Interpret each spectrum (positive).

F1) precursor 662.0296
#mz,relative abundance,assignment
120.0814,0.320,C8H10N+
129.1006,0.339,
136.0595,0.572,
137.0623,0.684,
175.0621,0.365,
200.9343,1.000,
212.8480,0.321,
296.9510,0.543,
297.9649,0.308,
312.0466,0.646,
314.9641,0.735,
352.0364,0.308,
378.8889,0.325,
424.1959,0.287,
Tentative composition C15H24N5NaO17P3+. It comes off at 174 s.
Structure candidates for C15H24N5O17P3 [M+Na]+, most likely first: ADP-ribose 1''-phosphate, Nc1ncnc2c1ncn2C1OC(COP(=O)(O)OP(=O)(O)OCC2OC(OP(=O)(O)O)C(O)C2O)C(O)C1O 0.15 | ADP-ribose 2'-phosphate, Nc1ncnc2c1ncn2C1OC(COP(=O)(O)OP(=O)(O)OC2OC(CO)C(O)C2O)C(O)C1OP(=O)(O)O 0.06 | Nc1ncnc2c1ncn2C1OC(COP(=O)(O)OP(=O)(O)OCC2OC(O)C(O)C2O)C(O)C1OP(=O)(O)O 0.06 | Nc1ncnc2c1ncn2C1OC(COP(=O)(O)OP(=O)(O)OCC(O)C(O)C(O)C=O)C(O)C1OP(=O)(O)O 0.03 | Nc1ncnc2c1ncn2C1OC(COP(=O)(O)OP(=O)(O)OP(=O)(O)O)C(O)C1OC1OC(CO)C(O)C1O 0.03 | not listed 0.67

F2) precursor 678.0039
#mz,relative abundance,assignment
134.9837,0.188,
136.0632,0.280,
174.8845,0.281,
216.9055,0.464,
297.1002,0.278,
303.1003,0.159,
312.0526,0.153,
330.9402,1.000,
332.1305,0.129,
350.0160,0.156,
408.0784,0.187,C8H19N5O12P+
410.9059,0.345,C5H11KO13P3+
447.9844,0.180,
465.9956,0.196,
Tentative composition C15H24KN5O17P3+. It comes off at 229 s.

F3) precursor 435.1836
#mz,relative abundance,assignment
167.0847,0.074,C5H15N2O2S+
212.0651,0.142,C6H8N6O3+•
225.0710,0.125,
226.0848,0.124,
254.0815,0.229,C15H12NO3+
255.1237,0.329,C6H19N6O3S+
256.1195,0.123,C13H14N5O+
282.1116,0.135,
283.1208,1.000,C15H15N4O2+
284.1217,0.298,
299.1145,0.149,C15H15N4O3+
311.1503,0.098,
312.1477,0.076,
332.0861,0.112,
Tentative composition C19H27N6O4S+. It comes off at 704 s.
Structure candidates for C19H26N6O4S [M+H]+, most likely first: CCCc1nc(C)c2c(=O)[nH]c(-c3cc(S(=O)(=O)NCCN)ccc3OCC)nn12 0.19 | not listed 0.81

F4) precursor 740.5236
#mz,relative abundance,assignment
105.0710,0.272,C8H9+
107.0851,0.242,C8H11+
109.1023,0.286,C8H13+
119.0864,0.203,C9H11+
121.1015,0.212,C9H13+
133.0988,0.322,
135.1138,0.128,
157.1037,0.115,
203.1813,0.154,
313.2746,1.000,C19H37O3+
314.2764,0.133,
330.2877,0.139,
599.4968,0.195,
601.5170,0.108,
Likely formula C41H71O8P ([M+NH4]+, ion C41H75NO8P+). Likely class: Glycerophospholipids. It comes off at 2131 s.

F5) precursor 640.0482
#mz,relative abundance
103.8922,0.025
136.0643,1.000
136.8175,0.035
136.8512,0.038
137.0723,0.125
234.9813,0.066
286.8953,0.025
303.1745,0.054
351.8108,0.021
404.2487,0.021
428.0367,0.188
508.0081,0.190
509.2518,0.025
[M+H]+ of C15H24N5O17P3; a weak lead is Nc1ncnc2c1ncn2C1OC(COP(=O)(O)OP(=O)(O)OCC(O)C(O)C(O)C=O)C(O)C1OP(=O)(O)O or something close to it. Likely class: Purine nucleotides. It comes off at 2573 s.
Structure candidates for C15H24N5O17P3 [M+H]+, most likely first: Nc1ncnc2c1ncn2C1OC(COP(=O)(O)OP(=O)(O)OCC(O)C(O)C(O)C=O)C(O)C1OP(=O)(O)O 0.06 | Nc1ncnc2c1ncn2C1OC(COP(=O)(O)OP(=O)(O)OCC2OC(O)C(O)C2O)C(O)C1OP(=O)(O)O 0.05 | ADP-ribose 2'-phosphate, Nc1ncnc2c1ncn2C1OC(COP(=O)(O)OP(=O)(O)OC2OC(CO)C(O)C2O)C(O)C1OP(=O)(O)O 0.03 | not listed 0.86

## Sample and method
Listed for the study as a whole: mouse, rat, dog, Homo sapiens
MS platform: 6530 QTOF
Material: liver microsomes
Time: 4 hours
Title: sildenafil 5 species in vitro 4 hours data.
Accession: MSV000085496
